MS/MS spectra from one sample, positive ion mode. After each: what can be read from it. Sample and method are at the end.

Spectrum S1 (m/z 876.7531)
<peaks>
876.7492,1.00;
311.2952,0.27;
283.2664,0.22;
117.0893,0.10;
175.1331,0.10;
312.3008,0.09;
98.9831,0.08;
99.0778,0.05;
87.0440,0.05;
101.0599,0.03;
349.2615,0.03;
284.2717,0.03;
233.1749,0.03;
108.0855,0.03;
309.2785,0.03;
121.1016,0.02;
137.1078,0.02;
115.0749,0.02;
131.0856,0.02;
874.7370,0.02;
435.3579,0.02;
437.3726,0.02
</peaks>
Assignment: Small ions: 121.1016 C9H13+, 101.0599 C5H9O2+, 87.0440 C4H7O2+. RT 482 s.

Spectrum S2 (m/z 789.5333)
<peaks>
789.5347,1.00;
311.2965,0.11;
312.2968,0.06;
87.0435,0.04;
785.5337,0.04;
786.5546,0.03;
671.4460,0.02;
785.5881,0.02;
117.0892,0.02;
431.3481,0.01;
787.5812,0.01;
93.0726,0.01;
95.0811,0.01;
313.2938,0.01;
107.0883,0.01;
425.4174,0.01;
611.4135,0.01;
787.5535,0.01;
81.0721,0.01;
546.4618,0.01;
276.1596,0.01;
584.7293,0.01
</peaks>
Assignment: Small ions: 87.0435 C4H7O2+. RT 406 s.

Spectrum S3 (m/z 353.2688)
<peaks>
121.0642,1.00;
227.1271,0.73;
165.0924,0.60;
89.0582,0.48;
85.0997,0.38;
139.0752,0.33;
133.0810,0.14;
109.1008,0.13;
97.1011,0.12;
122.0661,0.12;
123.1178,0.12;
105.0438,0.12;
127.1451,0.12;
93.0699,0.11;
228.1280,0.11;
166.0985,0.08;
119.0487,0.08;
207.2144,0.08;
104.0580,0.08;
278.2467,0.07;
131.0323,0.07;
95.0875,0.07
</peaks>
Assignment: The ion is C21H37O4+. A better scan would help confirm this. RT 295 s.

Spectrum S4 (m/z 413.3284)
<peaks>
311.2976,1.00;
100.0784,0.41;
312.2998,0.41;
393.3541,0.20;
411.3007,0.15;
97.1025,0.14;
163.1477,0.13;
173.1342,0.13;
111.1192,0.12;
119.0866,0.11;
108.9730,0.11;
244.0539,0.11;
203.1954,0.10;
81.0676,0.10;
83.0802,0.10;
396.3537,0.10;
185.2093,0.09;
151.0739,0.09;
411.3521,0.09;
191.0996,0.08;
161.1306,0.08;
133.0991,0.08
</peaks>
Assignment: Small ions: 163.1477 C12H19+. RT 412 s.

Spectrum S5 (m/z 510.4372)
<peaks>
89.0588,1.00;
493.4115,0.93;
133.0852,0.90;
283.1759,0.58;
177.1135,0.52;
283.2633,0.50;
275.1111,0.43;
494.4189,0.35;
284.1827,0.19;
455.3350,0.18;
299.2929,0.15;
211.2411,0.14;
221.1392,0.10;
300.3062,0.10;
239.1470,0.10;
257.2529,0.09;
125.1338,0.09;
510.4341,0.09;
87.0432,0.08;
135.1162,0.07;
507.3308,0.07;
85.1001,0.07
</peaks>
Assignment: Neutral losses: NH3 to 493.4115. Tentative composition C27H60NO7+. RT 359 s.

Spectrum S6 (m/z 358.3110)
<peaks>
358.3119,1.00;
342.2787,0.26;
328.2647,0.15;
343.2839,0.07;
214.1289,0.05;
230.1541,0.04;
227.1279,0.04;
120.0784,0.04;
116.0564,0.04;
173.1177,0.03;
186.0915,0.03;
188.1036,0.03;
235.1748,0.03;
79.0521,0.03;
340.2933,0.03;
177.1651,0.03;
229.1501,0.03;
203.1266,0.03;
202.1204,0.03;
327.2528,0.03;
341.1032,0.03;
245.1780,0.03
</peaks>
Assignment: Fragments: 342.2787 C23H36NO+, 328.2647 C22H34NO+. Tentative composition C24H40NO+. RT 495 s.

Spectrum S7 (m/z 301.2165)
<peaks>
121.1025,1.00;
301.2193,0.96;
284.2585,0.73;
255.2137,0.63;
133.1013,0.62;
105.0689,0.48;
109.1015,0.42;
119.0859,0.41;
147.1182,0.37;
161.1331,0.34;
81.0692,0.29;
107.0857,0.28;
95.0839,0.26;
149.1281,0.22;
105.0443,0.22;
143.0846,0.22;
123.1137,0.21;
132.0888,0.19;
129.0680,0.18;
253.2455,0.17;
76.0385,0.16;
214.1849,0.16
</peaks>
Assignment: Small ions: 133.1013 C10H13+, 109.1015 C8H13+, 105.0689 C8H9+. RT 233 s.

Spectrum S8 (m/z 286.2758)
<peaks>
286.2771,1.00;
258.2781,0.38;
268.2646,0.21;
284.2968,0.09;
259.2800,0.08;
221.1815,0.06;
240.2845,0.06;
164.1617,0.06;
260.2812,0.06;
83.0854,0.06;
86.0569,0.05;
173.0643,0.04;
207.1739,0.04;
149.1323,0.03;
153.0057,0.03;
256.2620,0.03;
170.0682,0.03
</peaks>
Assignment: Neutral losses: H2O to 268.2646. Small ions: 83.0854 C6H11+. RT 310 s.

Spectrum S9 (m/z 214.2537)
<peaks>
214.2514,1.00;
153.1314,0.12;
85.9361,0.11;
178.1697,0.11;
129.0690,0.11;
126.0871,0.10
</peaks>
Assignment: Tentative composition C14H32N+. RT 260 s.

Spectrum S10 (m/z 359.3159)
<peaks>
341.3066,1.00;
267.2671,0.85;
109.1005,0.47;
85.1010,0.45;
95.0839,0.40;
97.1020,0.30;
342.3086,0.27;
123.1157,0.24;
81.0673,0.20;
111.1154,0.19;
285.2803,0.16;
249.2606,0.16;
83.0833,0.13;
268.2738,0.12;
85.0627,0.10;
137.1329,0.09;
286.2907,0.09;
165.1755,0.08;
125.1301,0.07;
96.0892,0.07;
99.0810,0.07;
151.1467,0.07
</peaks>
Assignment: The ion is C21H43O4+. A better scan would help confirm this. RT 393 s.

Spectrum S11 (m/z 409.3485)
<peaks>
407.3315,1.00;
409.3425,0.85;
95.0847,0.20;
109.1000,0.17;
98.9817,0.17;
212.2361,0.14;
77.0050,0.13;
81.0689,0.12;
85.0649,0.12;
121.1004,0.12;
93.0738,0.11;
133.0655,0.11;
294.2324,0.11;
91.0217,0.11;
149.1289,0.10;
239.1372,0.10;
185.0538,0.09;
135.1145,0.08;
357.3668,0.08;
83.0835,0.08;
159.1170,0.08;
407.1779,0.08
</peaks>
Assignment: Small ions: 121.1004 C9H13+, 95.0847 C7H11+, 85.0649 C5H9O+. Ranked ion formulas (unconfirmed): C29H45O+ (score 0.21, explains 33%). RT 471 s.

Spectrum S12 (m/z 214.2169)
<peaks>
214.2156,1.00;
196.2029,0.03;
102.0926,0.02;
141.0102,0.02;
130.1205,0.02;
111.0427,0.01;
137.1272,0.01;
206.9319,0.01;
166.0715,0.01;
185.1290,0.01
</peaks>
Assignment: Tentative composition C13H28NO+. A better scan would help confirm this. RT 265 s.

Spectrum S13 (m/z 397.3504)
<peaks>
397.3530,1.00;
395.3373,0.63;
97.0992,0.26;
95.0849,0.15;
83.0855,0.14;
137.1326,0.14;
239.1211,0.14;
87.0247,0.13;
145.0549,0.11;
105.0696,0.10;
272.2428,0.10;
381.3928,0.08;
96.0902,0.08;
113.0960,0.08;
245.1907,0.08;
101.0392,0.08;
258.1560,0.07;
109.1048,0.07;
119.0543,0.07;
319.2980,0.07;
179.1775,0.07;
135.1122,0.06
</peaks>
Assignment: Small ions: 137.1326 C10H17+, 95.0849 C7H11+, 83.0855 C6H11+. RT 473 s.

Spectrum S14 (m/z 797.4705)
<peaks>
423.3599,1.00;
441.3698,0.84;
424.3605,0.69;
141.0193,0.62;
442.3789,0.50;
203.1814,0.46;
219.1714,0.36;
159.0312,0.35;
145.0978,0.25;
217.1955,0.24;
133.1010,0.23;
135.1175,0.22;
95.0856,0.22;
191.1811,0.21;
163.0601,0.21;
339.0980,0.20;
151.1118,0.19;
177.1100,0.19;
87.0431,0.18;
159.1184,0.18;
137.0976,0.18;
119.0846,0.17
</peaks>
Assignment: Tentative composition C42H69O14+. RT 210 s.

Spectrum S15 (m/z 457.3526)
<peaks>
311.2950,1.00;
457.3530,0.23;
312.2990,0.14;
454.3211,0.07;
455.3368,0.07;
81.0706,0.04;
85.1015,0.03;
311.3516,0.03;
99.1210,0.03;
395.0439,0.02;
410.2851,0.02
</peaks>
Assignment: Ranked ion formulas (unconfirmed): C27H45N4O2+ (score 0.57, explains 60%). Top candidate: [M+H]+ of C27H44N4O2. RT 407 s.

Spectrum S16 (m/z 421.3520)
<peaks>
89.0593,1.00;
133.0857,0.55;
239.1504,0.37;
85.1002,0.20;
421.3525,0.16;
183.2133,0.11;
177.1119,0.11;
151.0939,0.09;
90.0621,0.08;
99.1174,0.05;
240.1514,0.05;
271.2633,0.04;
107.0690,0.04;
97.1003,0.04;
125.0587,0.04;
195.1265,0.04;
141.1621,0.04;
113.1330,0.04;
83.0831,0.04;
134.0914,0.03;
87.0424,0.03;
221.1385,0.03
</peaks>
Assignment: Ion C23H49O6+, likely [M+H]+ of C23H48O6; structure open. Class: Organooxygen compounds. A better scan would help confirm this. RT 317 s.
Chance of each structure for C23H48O6 [M+H]+: 0.44 2-[2-[2-[2-(2-tridecoxyethoxy)ethoxy]ethoxy]ethoxy]ethanol, CCCCCCCCCCCCCOCCOCCOCCOCCOCCO; 0.56 other

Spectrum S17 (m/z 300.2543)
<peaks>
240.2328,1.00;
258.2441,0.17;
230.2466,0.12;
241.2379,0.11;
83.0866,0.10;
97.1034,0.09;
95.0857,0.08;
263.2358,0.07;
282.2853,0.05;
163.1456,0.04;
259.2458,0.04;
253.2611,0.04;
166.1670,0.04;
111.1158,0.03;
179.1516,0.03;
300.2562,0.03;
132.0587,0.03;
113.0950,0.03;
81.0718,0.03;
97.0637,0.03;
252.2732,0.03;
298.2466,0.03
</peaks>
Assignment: Neutral losses: C2H2O to 258.2441, C2H4O2 to 240.2328. Small ions: 95.0857 C7H11+. Ranked ion formulas (unconfirmed): C17H34NO3+ (score 0.28, explains 30%). RT 308 s.

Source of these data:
Source: Homo sapiens
Instrument: maXis
This injection: material: feces (swab extract); extract: 90% ethanol
Dataset: AMG 500 09202016
